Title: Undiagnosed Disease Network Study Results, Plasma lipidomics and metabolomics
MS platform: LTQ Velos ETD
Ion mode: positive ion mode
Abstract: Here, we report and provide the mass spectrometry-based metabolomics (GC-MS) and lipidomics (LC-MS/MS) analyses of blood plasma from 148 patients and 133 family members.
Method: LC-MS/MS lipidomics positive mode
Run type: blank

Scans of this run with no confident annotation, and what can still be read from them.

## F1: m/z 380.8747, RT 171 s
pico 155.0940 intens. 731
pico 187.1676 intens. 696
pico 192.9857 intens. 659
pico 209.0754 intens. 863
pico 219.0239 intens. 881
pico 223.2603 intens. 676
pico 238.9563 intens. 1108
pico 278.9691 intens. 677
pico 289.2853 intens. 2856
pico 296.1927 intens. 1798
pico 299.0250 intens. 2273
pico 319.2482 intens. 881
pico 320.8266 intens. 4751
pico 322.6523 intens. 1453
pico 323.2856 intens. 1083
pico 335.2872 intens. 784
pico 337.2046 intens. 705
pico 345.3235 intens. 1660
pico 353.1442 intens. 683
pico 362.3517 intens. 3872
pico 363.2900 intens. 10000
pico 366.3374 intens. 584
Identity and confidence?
Likely inorganic or metal-containing ion. A better scan would help confirm this. Confidence 0.78.

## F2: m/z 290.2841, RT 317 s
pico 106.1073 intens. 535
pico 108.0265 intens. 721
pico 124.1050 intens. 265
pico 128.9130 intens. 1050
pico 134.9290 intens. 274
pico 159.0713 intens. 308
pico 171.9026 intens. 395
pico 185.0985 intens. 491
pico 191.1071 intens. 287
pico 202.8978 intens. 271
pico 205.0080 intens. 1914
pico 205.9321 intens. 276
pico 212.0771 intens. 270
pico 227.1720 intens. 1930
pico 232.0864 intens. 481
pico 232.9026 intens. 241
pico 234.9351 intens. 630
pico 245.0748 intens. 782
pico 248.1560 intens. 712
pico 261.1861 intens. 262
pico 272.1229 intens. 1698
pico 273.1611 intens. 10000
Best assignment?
Ion formula probably C20H36N+. Much of the strong signal is not assigned to this ion.

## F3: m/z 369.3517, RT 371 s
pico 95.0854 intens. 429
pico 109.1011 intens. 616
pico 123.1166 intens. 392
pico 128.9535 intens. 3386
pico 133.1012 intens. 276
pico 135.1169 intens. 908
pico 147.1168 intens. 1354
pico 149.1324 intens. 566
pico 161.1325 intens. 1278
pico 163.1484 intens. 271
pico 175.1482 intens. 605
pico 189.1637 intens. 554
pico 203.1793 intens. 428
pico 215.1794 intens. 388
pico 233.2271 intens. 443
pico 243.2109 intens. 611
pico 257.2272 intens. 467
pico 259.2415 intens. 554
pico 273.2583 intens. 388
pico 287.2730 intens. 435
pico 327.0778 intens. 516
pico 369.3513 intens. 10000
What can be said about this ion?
[M+H-H2O]+ of C27H46O; best candidate, uncertain: Cholesterol, CC(C)CCCC(C)C1CCC2C3CC=C4CC(O)CCC4(C)C3CCC12C. Class: Steroids and steroid derivatives. Confidence 0.59.
Fragment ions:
369.3513 C27H45+ precursor
287.2730 C21H35+ loss of C6H10
273.2583 C20H33+ loss of C7H12
259.2415 C19H31+
257.2272 C19H29+
243.2109 C18H27+
233.2271 C17H29+
215.1794 C16H23+
203.1793 C15H23+
189.1637 C14H21+
175.1482 C13H19+
163.1484 C12H19+
161.1325 C12H17+
149.1324 C11H17+
147.1168 C11H15+
135.1169 C10H15+
133.1012 C10H13+
123.1166 C9H15+
109.1011 C8H13+
95.0854 C7H11+
Structure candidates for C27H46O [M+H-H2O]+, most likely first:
Cholesterol, CC(C)CCCC(C)C1CCC2C3CC=C4CC(O)CCC4(C)C3CCC12C: 0.59
other: 0.41

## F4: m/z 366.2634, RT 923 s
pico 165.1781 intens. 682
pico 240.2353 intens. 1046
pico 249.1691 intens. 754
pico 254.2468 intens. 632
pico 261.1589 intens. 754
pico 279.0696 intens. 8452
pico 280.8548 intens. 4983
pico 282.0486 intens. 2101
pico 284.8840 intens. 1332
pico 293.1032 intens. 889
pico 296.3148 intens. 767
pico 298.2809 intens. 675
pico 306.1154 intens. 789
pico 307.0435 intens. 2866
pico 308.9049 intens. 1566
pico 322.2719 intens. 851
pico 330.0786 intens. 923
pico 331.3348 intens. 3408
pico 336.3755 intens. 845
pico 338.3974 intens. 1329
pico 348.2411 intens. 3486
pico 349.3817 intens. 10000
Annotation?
Ion formula probably C21H36NO4+. Much of the strong signal is not assigned to this ion.

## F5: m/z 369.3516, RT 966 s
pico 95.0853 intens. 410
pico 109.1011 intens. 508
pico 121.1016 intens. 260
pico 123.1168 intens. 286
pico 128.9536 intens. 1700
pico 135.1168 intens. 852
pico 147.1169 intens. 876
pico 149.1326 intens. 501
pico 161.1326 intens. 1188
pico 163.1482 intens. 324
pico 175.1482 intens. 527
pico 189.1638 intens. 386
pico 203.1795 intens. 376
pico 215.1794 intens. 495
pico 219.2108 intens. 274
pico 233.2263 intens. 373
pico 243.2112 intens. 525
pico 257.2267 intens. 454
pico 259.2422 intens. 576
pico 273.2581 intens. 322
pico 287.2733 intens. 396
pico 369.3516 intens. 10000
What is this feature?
[M+H-H2O]+ of C27H46O; best candidate, uncertain: Cholesterol, CC(C)CCCC(C)C1CCC2C3CC=C4CC(O)CCC4(C)C3CCC12C. Class: Steroids and steroid derivatives. Confidence 0.60.
Fragment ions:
369.3516 C27H45+ precursor
287.2733 C21H35+ loss of C6H10
273.2581 C20H33+ loss of C7H12
259.2422 C19H31+
257.2267 C19H29+
243.2112 C18H27+
233.2263 C17H29+
219.2108 C16H27+
215.1794 C16H23+
203.1795 C15H23+
189.1638 C14H21+
175.1482 C13H19+
163.1482 C12H19+
161.1326 C12H17+
149.1326 C11H17+
147.1169 C11H15+
135.1168 C10H15+
123.1168 C9H15+
121.1016 C9H13+
109.1011 C8H13+
95.0853 C7H11+
Structure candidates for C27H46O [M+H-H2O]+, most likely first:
Cholesterol, CC(C)CCCC(C)C1CCC2C3CC=C4CC(O)CCC4(C)C3CCC12C: 0.60
other: 0.40

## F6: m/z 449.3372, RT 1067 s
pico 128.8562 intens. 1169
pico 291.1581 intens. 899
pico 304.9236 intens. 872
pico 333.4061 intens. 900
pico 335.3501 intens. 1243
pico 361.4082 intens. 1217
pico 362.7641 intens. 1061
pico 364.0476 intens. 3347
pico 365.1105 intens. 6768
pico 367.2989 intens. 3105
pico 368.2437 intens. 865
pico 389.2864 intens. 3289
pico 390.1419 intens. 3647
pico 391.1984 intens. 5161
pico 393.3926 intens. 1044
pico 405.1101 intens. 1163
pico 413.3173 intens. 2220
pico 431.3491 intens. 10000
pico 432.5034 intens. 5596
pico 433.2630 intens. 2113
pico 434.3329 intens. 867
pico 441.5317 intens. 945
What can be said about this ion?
Ion formula probably C26H45N2O4+. Much of the strong signal is not assigned to this ion.
